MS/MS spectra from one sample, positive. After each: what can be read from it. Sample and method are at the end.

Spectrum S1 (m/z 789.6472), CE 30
184.073 999 = C5H15NO4P+
185.076 78
Interpretation: Tentative composition C44H90N2O7P+. The spectrum may be mixed. RT = 14.9 min

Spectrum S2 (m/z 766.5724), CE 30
83.086 399 = C6H11+
97.101 594 = C7H13+
415.441 323
626.562 999 = C38H77NO3P+
Interpretation: Tentative composition C44H81NO7P+. Likely class: Glycerophospholipids. A better scan would help confirm this. RT = 14.9 min

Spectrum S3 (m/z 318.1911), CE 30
97.065 999 = C6H9O+
99.044 760 = C5H7O2+
113.060 594 = C6H9O2+
115.076 563 = C6H11O2+
137.095 473 = C9H13O+
157.086 585 = C8H13O3+
Interpretation: C15H28NO6+; most likely C15H24O6 as [M+NH4]+. No structure assigned. RT = 14.9 min

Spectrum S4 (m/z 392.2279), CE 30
57.070 122 = C4H9+
67.032 40
71.085 136 = C5H11+
88.112 93
97.064 44 = C6H9O+
149.023 999 = C8H5O3+
150.026 525
164.106 41 = C10H14NO+
167.034 132 = C8H7O4+
179.063 39
253.838 43
Interpretation: Tentative composition C18H34NO8+. The call may need more than this one scan. The spectrum may be mixed. RT = 15.0 min

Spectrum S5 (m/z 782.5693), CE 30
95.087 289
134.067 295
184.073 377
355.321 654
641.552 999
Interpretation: Ion formula C44H81NO8P+; adduct and structure open. RT = 15.0 min

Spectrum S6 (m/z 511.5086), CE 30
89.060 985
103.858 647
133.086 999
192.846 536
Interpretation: Tentative composition C33H67O3+. A better scan would help confirm this. RT = 15.0 min

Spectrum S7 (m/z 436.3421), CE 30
71.085 194 = C5H11+
149.023 999 = C8H5O3+
153.943 90
167.034 276 = C8H7O4+
431.431 94
Interpretation: C26H46NO4+; most likely C26H42O4 as [M+NH4]+. No structure assigned. Likely class: Benzene and substituted derivatives. RT = 15.0 min.
Structure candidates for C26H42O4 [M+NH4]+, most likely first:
  Dinonyl phthalate, CCCCCCCCCOC(=O)c1ccccc1C(=O)OCCCCCCCCC 0.11
  Octyl decyl phthalate, CCCCCCCCCCOC(=O)c1ccccc1C(=O)OCCCCCCCC 0.05
  1-O-heptyl 2-O-undecyl benzene-1,2-dicarboxylate, CCCCCCCCCCCOC(=O)c1ccccc1C(=O)OCCCCCCC 0.04
  bis(2-ethylheptyl) benzene-1,2-dicarboxylate, CCCCCC(CC)COC(=O)c1ccccc1C(=O)OCC(CC)CCCCC 0.03
  none of these 0.77

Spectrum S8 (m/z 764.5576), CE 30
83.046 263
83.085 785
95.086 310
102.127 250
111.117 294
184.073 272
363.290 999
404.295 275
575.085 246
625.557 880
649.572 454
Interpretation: Fragments with one fitting formula: 111.117 C8H15+, 102.127 C6H16N+, 95.086 C7H11+, 83.085 C6H11+. No formula scored well. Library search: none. RT = 15.0 min

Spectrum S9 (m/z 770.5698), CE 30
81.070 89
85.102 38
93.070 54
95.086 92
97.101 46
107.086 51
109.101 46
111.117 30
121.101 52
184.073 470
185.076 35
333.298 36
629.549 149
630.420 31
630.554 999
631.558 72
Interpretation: Ion formula C43H81NO8P+; adduct and structure open. RT = 15.0 min

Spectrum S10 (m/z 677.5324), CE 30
75.060 6
81.043 6
131.094 8
173.003 6
234.169 7
272.755 7
279.878 6
285.242 14 = C17H33O3+
286.246 8
495.264 27
510.289 6
543.954 9
557.484 9
565.345 8
617.509 111 = C37H70NaO5+ (loss of C2H4O2)
618.518 13
677.532 999 = precursor
Interpretation: C39H74NaO7+; most likely C39H74O7 as [M+Na]+. No structure assigned. This ion alone may not settle the call. RT = 15.0 min

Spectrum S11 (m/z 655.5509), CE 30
83.049 167 = C5H7O+
85.065 99 = C5H9O+
95.049 180 = C6H7O+
97.101 190 = C7H13+
111.117 105 = C8H15+
113.059 999 = C6H9O2+
125.132 140 = C9H17+
173.081 296 = C8H13O4+
212.772 90
293.786 105
556.019 105
Interpretation: Tentative composition C39H75O7+. This ion alone may not settle the call. RT = 15.0 min

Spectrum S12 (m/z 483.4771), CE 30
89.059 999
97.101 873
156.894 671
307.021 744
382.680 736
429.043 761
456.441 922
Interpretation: Tentative composition C31H63O3+. A better scan would help confirm this. Much of the strong signal is not assigned to this ion. RT = 15.0 min

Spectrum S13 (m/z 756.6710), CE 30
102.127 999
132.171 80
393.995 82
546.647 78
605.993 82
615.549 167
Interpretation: Tentative composition C45H90NO7+. A better scan would help confirm this. RT = 15.0 min

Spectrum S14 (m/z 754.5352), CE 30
83.086 110 = C6H11+
85.101 488 = C6H13+
95.086 78 = C7H11+
99.117 88 = C7H15+
100.113 94 = C6H14N+
120.966 500
164.008 806 = C2H8NNaO4P+
220.064 70
591.534 454 = C38H71O4+
613.538 999
614.538 95
620.707 77
711.489 352
754.532 191 = precursor
Interpretation: Tentative composition C40H78NNaO8P+. Likely class: Glycerophospholipids. RT = 15.0 min

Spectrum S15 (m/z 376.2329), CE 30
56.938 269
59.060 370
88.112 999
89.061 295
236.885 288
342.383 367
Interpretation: Tentative composition C18H34NO7+. This ion alone may not settle the call. Much of the strong signal is not assigned to this ion. RT = 15.0 min

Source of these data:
MS platform: Thermo Orbitrap ID-X Tribrid
Sample: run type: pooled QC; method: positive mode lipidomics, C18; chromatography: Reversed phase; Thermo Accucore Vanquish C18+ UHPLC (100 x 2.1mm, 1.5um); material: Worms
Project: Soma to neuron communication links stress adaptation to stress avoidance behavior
